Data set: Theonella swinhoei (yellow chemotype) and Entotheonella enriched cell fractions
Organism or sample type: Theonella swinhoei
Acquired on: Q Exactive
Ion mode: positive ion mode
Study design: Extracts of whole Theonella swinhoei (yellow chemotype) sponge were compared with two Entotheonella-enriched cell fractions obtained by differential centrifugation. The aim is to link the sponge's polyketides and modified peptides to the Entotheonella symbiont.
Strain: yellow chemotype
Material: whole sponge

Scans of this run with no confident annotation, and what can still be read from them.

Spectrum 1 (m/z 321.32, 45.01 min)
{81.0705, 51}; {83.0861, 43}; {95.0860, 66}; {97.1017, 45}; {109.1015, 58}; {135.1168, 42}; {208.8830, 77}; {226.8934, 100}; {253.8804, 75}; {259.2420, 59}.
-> Low-mass fragments fit 109.1015 C8H13+, 97.1017 C7H13+, 95.0860 C7H11+, 83.0861 C6H11+, 81.0705 C6H9+.

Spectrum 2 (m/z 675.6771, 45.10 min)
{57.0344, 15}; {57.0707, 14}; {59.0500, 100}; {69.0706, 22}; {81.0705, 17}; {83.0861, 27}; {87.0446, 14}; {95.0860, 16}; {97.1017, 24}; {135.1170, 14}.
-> Low-mass fragments fit 97.1017 C7H13+, 83.0861 C6H11+, 81.0705 C6H9+, 69.0706 C5H9+, 59.0500 C3H7O+.

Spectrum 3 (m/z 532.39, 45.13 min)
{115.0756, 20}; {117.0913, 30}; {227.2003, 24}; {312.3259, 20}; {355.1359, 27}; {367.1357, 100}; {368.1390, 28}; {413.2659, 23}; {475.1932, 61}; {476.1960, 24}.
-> Low-mass fragments fit 117.0913 C6H13O2+, 115.0756 C6H11O2+.

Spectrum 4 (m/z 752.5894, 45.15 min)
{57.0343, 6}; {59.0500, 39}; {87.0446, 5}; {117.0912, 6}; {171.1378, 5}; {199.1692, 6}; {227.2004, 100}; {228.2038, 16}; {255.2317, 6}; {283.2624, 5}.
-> Low-mass fragments fit 117.0912 C6H13O2+, 87.0446 C4H7O2+, 59.0500 C3H7O+, 57.0343 C3H5O+.

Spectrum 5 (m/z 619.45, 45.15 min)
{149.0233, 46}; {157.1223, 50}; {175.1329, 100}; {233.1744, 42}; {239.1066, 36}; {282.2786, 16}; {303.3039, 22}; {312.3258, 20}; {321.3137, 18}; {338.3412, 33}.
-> No confident match or formula.

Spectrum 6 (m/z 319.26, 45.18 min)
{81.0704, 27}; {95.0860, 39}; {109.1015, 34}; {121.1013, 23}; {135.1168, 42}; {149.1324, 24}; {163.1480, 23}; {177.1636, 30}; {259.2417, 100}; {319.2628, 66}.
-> Low-mass fragments fit 109.1015 C8H13+, 95.0860 C7H11+, 81.0704 C6H9+.

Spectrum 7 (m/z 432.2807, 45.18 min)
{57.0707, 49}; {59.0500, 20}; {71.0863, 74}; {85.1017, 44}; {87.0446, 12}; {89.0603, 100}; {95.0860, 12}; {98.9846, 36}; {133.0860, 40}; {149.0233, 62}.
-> Low-mass fragments fit 89.0603 C4H9O2+, 85.1017 C6H13+, 71.0863 C5H11+, 59.0500 C3H7O+, 57.0707 C4H9+.

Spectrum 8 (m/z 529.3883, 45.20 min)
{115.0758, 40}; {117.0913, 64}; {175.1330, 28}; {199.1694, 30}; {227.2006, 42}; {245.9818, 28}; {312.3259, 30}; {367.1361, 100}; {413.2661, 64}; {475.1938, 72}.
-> Low-mass fragments fit 117.0913 C6H13O2+, 115.0758 C6H11O2+.

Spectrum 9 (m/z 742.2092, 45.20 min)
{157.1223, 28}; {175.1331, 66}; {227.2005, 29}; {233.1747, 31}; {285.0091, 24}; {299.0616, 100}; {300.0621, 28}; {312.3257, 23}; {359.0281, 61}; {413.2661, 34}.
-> Reads as siloxane background ion.

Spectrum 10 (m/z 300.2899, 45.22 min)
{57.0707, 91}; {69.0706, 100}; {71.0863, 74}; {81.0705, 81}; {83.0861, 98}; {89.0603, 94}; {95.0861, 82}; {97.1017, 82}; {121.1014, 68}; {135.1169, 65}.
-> Low-mass fragments fit 97.1017 C7H13+, 95.0861 C7H11+, 89.0603 C4H9O2+, 83.0861 C6H11+, 69.0706 C5H9+.

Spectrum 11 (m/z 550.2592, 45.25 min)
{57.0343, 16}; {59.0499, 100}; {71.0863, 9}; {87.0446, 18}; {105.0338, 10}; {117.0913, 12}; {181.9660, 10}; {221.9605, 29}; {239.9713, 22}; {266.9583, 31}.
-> Low-mass fragments fit 117.0913 C6H13O2+, 87.0446 C4H7O2+, 71.0863 C5H11+, 59.0499 C3H7O+, 57.0343 C3H5O+.

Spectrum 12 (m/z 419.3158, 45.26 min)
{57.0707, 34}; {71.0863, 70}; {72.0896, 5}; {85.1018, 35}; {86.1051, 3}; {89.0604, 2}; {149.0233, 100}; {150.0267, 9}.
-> Low-mass fragments fit 85.1018 C6H13+, 71.0863 C5H11+.

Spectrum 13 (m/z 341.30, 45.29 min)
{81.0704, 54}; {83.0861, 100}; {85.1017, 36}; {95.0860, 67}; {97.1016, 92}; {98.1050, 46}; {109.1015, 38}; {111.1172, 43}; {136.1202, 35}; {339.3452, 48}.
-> Low-mass fragments fit 111.1172 C8H15+, 97.1016 C7H13+, 95.0860 C7H11+, 83.0861 C6H11+, 81.0704 C6H9+.

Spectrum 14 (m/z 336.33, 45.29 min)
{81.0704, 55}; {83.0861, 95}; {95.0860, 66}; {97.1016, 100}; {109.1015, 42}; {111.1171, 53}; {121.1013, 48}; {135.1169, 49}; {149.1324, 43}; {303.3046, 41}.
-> Low-mass fragments fit 111.1171 C8H15+, 97.1016 C7H13+, 95.0860 C7H11+, 83.0861 C6H11+, 81.0704 C6H9+.

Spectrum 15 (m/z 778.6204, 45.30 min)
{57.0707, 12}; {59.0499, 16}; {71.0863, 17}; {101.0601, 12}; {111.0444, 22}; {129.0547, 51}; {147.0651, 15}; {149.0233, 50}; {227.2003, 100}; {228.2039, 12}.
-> Low-mass fragments fit 111.0444 C6H7O2+, 101.0601 C5H9O2+, 71.0863 C5H11+, 59.0499 C3H7O+.

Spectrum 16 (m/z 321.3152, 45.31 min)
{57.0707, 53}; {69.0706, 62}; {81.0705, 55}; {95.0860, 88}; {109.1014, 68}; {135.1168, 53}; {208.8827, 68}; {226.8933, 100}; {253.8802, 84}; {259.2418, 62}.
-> Low-mass fragments fit 109.1014 C8H13+, 95.0860 C7H11+, 81.0705 C6H9+, 69.0706 C5H9+, 57.0707 C4H9+.

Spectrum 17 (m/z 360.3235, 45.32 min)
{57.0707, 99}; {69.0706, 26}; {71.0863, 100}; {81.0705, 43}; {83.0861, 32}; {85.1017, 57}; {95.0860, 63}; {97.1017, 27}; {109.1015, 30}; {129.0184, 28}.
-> Low-mass fragments fit 95.0860 C7H11+, 85.1017 C6H13+, 81.0705 C6H9+, 71.0863 C5H11+, 57.0707 C4H9+.

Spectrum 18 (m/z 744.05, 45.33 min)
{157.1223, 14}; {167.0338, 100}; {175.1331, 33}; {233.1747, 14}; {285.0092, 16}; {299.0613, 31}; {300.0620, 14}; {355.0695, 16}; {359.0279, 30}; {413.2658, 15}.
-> Reads as siloxane background ion.

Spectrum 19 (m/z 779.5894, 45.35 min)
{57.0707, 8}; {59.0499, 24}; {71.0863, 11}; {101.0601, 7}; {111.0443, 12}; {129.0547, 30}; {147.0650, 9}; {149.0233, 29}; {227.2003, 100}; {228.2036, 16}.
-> Low-mass fragments fit 111.0443 C6H7O2+, 101.0601 C5H9O2+, 71.0863 C5H11+, 59.0499 C3H7O+, 57.0707 C4H9+.

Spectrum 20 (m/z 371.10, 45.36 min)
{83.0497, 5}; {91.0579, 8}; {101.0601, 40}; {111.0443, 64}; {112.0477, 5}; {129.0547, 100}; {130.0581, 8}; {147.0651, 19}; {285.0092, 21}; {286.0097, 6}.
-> Low-mass fragments fit 111.0443 C6H7O2+, 101.0601 C5H9O2+, 83.0497 C5H7O+.

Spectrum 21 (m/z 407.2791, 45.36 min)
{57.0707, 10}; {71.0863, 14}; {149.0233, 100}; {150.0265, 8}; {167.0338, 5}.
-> Low-mass fragments fit 71.0863 C5H11+, 57.0707 C4H9+.

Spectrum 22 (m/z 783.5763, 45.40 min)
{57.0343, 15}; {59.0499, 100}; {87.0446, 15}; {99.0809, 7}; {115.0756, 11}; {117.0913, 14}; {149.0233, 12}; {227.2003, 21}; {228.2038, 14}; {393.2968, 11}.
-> Low-mass fragments fit 117.0913 C6H13O2+, 115.0756 C6H11O2+, 87.0446 C4H7O2+, 59.0499 C3H7O+, 57.0343 C3H5O+.

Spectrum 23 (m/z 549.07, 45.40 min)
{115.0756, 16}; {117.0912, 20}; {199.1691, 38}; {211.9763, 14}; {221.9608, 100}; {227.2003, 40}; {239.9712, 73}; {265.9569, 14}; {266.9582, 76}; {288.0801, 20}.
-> Low-mass fragments fit 117.0912 C6H13O2+, 115.0756 C6H11O2+.

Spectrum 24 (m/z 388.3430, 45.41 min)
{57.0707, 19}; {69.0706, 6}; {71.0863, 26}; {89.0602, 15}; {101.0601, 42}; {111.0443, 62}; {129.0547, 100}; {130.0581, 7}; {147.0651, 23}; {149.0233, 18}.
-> Low-mass fragments fit 111.0443 C6H7O2+, 101.0601 C5H9O2+, 89.0602 C4H9O2+, 71.0863 C5H11+, 57.0707 C4H9+.

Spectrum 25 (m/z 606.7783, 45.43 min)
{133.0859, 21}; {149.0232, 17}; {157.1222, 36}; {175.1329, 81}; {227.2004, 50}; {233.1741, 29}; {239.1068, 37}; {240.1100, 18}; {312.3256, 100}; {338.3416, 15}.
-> Unassigned.

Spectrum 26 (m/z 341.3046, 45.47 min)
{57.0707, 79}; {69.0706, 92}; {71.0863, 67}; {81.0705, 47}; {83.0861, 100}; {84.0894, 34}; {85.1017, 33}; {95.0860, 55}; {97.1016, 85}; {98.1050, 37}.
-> Low-mass fragments fit 97.1016 C7H13+, 83.0861 C6H11+, 71.0863 C5H11+, 69.0706 C5H9+, 57.0707 C4H9+.

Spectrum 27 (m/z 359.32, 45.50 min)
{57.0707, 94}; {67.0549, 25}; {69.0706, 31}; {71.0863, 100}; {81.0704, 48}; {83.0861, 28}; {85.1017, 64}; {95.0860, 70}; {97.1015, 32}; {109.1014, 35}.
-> Low-mass fragments fit 95.0860 C7H11+, 85.1017 C6H13+, 81.0704 C6H9+, 71.0863 C5H11+, 57.0707 C4H9+.

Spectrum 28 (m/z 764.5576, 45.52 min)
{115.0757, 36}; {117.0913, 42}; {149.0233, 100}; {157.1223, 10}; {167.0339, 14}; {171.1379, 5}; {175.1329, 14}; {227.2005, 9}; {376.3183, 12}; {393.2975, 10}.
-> Low-mass fragments fit 117.0913 C6H13O2+, 115.0757 C6H11O2+.

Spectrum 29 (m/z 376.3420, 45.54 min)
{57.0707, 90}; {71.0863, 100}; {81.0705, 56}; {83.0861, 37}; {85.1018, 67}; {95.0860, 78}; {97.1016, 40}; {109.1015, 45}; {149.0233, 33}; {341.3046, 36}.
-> Low-mass fragments fit 109.1015 C8H13+, 95.0860 C7H11+, 85.1018 C6H13+, 81.0705 C6H9+, 71.0863 C5H11+.

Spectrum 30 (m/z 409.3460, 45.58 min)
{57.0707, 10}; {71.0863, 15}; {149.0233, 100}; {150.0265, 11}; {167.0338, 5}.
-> Low-mass fragments fit 71.0863 C5H11+, 57.0707 C4H9+.

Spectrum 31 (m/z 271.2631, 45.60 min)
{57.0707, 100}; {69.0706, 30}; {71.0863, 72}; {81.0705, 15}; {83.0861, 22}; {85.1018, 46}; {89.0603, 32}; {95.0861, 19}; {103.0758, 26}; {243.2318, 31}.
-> Low-mass fragments fit 103.0758 C5H11O2+, 89.0603 C4H9O2+, 85.1018 C6H13+, 71.0863 C5H11+, 69.0706 C5H9+.

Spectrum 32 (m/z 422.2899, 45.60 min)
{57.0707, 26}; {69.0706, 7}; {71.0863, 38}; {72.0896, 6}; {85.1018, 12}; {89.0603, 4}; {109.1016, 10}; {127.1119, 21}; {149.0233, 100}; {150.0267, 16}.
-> Low-mass fragments fit 127.1119 C8H15O+, 109.1016 C8H13+, 85.1018 C6H13+, 71.0863 C5H11+, 69.0706 C5H9+.

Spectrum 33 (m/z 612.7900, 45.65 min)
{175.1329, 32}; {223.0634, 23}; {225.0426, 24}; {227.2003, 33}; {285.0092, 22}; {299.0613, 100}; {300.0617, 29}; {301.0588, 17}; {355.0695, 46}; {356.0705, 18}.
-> Reads as siloxane background ion.

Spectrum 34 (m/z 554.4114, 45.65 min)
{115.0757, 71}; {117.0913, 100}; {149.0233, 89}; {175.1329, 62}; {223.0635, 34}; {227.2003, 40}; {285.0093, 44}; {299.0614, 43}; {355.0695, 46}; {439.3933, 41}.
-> Low-mass fragments fit 117.0913 C6H13O2+, 115.0757 C6H11O2+.
